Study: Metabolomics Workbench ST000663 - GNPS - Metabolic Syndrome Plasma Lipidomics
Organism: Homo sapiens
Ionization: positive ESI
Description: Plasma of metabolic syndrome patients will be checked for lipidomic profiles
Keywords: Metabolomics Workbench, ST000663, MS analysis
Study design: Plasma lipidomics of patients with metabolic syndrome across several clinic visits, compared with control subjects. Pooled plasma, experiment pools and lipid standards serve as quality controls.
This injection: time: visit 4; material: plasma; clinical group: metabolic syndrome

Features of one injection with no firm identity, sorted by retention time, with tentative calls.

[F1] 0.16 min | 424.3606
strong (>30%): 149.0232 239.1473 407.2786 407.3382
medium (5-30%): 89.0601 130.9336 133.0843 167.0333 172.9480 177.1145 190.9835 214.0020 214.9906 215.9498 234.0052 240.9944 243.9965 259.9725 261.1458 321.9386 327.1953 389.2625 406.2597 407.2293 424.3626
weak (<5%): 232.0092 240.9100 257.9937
Ion formula probably C22H50NO6+. This scan alone may not settle the call.

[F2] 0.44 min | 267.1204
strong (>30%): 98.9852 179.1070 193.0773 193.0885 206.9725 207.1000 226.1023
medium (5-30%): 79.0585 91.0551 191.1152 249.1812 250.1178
Losses from the precursor: C2H4O2 to 207.1000. By mass alone: 91.0551 C7H7+. Often a marker: 91.0551 (benzyl or tropylium); isomers are possible. Formula: undetermined. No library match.

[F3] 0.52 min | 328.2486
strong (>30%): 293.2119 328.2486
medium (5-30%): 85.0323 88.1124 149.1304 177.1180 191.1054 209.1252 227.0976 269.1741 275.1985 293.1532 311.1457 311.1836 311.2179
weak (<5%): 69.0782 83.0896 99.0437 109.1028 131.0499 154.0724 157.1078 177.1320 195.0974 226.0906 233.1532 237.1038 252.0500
Losses from the precursor: H2O + NH3 to 293.2119. Ion formula probably C18H34NO4+.
